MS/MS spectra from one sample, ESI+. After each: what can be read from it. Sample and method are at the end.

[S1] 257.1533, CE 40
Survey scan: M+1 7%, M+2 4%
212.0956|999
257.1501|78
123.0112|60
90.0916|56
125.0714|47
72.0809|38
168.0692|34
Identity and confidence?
Precursor loses C2H7N to 212.0956. Small ions: 90.0916 C4H12NO+. Elutes at 409 s.

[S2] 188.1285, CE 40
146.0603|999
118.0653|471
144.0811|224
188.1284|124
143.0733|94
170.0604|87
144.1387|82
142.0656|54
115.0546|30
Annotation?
Composition C9H18NO3+; not identified further. This scan alone may not settle the call. Much of the strong signal is not assigned to this ion. The spectrum may be mixed. Elutes at 412 s.

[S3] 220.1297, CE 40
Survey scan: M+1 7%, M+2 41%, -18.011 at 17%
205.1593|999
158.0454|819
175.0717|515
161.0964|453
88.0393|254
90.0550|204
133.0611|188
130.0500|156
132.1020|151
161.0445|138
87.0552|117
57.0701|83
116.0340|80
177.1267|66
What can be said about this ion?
Precursor loses C2H7N to 175.0717. Small ions: 132.1020 C6H14NO2+, 130.0500 C5H8NO3+, 116.0340 C4H6NO3+, 90.0550 C3H8NO2+, 88.0393 C3H6NO2+, 87.0552 C3H7N2O+, 57.0701 C4H9+. Elutes at 410 s.

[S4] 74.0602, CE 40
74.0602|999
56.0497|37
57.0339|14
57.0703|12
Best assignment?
Ion C3H8NO+, likely [M+H]+ of C3H7NO; structure open. The spectrum may be mixed. Elutes at 411 s.
Chance of each structure for C3H7NO [M+H]+: Aminoacetone, CC(=O)CN (0.32); other (0.68)
Annotated peaks: 56.0497 C3H6N+; 57.0339 C3H5O+; 74.0602 C3H8NO+ (precursor)

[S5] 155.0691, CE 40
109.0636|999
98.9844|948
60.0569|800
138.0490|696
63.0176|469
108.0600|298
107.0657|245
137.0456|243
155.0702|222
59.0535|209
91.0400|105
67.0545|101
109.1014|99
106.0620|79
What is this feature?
Precursor loses CH2O2 to 109.0636. Small ions: 67.0545 C5H7+. The spectrum may be mixed. Elutes at 409 s.

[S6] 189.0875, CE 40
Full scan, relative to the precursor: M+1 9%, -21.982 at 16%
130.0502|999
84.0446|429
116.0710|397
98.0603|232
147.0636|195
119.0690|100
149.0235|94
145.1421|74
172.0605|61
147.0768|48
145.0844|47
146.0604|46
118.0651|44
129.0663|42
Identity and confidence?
[M+H]+ of C7H12N2O4, probably Aceglutamide, CC(=O)NC(CCC(N)=O)C(=O)O. Class: Carboxylic acids and derivatives. Elutes at 409 s.
Chance of each structure for C7H12N2O4 [M+H]+: Aceglutamide, CC(=O)NC(CCC(N)=O)C(=O)O (0.73); other (0.27)
Annotated peaks: 84.0446 C4H6NO+; 98.0603 C5H8NO+; 116.0710 C5H10NO2+; 129.0663 C5H9N2O2+; 130.0502 C5H8NO3+; 147.0768 C5H11N2O3+; 172.0605 C7H10NO4+

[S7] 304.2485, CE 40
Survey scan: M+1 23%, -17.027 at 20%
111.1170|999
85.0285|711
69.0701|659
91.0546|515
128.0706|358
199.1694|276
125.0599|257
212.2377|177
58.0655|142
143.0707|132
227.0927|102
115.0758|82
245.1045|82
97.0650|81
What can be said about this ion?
Composition C16H34NO4+; not identified further. This scan alone may not settle the call. Elutes at 413 s.
Annotated peaks: 69.0701 C5H9+; 85.0285 C4H5O2+; 91.0546 C7H7+; 97.0650 C6H9O+; 111.1170 C8H15+; 115.0758 C6H11O2+; 125.0599 C7H9O2+; 143.0707 C7H11O3+; 199.1694 C12H23O2+; 212.2377 C14H30N+

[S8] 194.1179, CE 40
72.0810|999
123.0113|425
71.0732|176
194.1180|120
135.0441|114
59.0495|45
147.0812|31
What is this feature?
Small ions: 72.0810 C4H10N+. The spectrum may be mixed. Elutes at 410 s.

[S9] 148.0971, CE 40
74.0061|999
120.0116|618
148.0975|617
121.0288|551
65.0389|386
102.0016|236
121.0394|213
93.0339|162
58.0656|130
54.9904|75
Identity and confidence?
Best ion formula, uncertain: C6H14NO3+. This ion alone may not settle the call. Much of the strong signal is not assigned to this ion. The spectrum may be mixed. Elutes at 409 s.

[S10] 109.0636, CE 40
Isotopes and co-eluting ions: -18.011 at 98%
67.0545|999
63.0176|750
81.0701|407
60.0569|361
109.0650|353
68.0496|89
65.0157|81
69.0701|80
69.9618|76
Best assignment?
Best ion formula, uncertain: C7H9O+. Elutes at 409 s.
Chance of each structure for C7H8O [M+H]+: hepta-1,4-dien-6-yn-1-ol, C#CC=CCC=CO (0.09); 1-(1-ethynylcyclopropyl)ethanone, C#CC1(C(C)=O)CC1 (0.05); Benzyl alcohol, OCc1ccccc1 (0.05); other (0.81)
Annotated peaks: 67.0545 C5H7+; 81.0701 C6H9+; 109.0650 C7H9O+ (precursor)

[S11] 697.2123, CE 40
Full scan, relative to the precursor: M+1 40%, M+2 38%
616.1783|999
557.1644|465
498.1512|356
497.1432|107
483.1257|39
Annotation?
Formula candidates: C33H38NaO15+ (score 0.62, explains 82%); C28H42O18P+ (score 0.36, explains 85%). Top candidate: [M+Na]+ of C33H38O15. If C33H38NaO15+: peaks explained: 557.1644 C26H30NaO12+, 497.1432 C24H26NaO10+. Elutes at 409 s.

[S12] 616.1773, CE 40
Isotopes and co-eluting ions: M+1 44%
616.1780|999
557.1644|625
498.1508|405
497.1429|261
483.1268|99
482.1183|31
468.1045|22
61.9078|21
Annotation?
Formula candidates: C40H26NO6+ (score 0.32, explains 91%). Elutes at 410 s.

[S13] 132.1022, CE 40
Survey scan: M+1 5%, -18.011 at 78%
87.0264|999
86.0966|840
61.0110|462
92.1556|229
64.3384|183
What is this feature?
Ion C6H14NO2+, likely [M+H]+ of C6H13NO2; structure open. Much of the strong signal is not assigned to this ion. Elutes at 408 s.

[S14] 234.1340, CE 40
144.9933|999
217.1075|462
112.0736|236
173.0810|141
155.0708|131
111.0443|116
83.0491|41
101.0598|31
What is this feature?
Composition C10H20NO5+; not identified further. The spectrum may be mixed. Elutes at 412 s.

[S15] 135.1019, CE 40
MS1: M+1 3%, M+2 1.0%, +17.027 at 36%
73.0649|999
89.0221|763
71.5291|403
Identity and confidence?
Composition C6H15O3+; not identified further. This scan alone may not settle the call. Much of the strong signal is not assigned to this ion. Elutes at 408 s.

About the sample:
Instrument: Thermo Q Exactive HF-X Orbitrap
Method: positive ion data-dependent MS/MS
Run type: pooled QC
This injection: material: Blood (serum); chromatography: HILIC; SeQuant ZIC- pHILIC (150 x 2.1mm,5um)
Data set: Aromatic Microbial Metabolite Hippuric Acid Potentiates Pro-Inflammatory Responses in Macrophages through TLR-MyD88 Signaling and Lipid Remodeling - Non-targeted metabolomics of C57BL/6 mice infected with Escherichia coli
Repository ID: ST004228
